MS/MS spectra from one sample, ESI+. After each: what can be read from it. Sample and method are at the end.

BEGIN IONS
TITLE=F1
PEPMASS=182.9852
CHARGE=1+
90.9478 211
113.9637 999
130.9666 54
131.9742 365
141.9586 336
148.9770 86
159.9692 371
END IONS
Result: Likely inorganic or metal-containing ion. Confidence 0.80. Retention 161 s.

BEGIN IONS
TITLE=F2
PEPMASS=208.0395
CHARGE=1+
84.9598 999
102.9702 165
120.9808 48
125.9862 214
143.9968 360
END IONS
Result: Likely calcium adduct ion: CaC7H10N3O2+. Confidence 0.80. Retention 183 s.

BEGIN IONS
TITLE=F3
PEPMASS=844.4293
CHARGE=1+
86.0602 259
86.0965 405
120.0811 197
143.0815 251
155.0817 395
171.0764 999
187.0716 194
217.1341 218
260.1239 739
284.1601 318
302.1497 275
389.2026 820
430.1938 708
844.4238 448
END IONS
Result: Fragments with one fitting formula: 171.0764 C7H11N2O3+, 155.0817 C7H11N2O2+, 143.0815 C6H11N2O2+, 120.0811 C8H10N+, 86.0965 C5H12N+, 86.0602 C4H8NO+. Retention 151 s.

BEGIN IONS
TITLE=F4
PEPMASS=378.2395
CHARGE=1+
86.0965 999 C5H12N+
120.0809 141 C8H10N+
166.0869 98 C9H12NO2+
185.1650 886 C10H21N2O+ (loss of C10H11NO3)
213.1597 387 C11H21N2O2+ (loss of C9H11NO2)
265.1547 76 C14H21N2O3+ (loss of C6H11NO)
END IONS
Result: [M+H]+ of C20H31N3O4; a weak lead is Ile-Val-Phe, CCC(C)C(N)C(=O)NC(C(=O)NC(Cc1ccccc1)C(=O)O)C(C)C or something close to it. Likely class: Polypeptides. Confidence 0.52. Retention 154 s.
Structure candidates for C20H31N3O4 [M+H]+, most likely first: Ile-Val-Phe, CCC(C)C(N)C(=O)NC(C(=O)NC(Cc1ccccc1)C(=O)O)C(C)C 0.13 | Leu-Val-Phe, CC(C)CC(N)C(=O)NC(C(=O)NC(Cc1ccccc1)C(=O)O)C(C)C 0.10 | Val-Leu-Phe, CC(C)CC(NC(=O)C(N)C(C)C)C(=O)NC(Cc1ccccc1)C(=O)O 0.07 | Val-Ile-Phe, CCC(C)C(NC(=O)C(N)C(C)C)C(=O)NC(Cc1ccccc1)C(=O)O 0.06 | none of these 0.64

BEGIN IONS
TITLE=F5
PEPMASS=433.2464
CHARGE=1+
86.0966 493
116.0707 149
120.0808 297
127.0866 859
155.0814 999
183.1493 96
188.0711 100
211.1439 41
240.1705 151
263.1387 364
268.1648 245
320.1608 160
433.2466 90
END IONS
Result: Fragments with one fitting formula: 155.0814 C7H11N2O2+, 127.0866 C6H11N2O+, 120.0808 C8H10N+, 116.0707 C5H10NO2+, 86.0966 C5H12N+. Retention 154 s.

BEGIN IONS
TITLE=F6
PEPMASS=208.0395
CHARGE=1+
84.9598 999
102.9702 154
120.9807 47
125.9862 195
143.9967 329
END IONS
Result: Likely calcium adduct ion: CaC7H10N3O2+. Confidence 0.80. Retention 195 s.

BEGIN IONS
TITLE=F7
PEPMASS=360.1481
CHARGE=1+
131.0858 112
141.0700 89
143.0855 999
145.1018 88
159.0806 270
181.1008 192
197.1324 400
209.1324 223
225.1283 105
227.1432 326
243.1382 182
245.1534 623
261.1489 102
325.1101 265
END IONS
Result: Neutral losses: H2O + NH3 to 325.1101. Fragments with one fitting formula: 145.1018 C11H13+, 143.0855 C11H11+, 141.0700 C11H9+, 131.0858 C10H11+. Ranked ion formulas (unconfirmed): C19H23ClN3O2+ (90% of fragment height). Retention 169 s.

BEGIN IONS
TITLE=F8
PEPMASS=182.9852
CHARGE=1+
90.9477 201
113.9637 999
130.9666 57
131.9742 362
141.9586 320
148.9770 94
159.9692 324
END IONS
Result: Likely inorganic or metal-containing ion. Confidence 0.80. Retention 190 s.

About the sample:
Organism: Pseudomonas sp. 1606
Acquired on: Q Exactive
Preparation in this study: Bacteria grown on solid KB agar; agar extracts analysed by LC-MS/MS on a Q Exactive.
Time: 48 h
Title: Pseud Bac interaction
Repository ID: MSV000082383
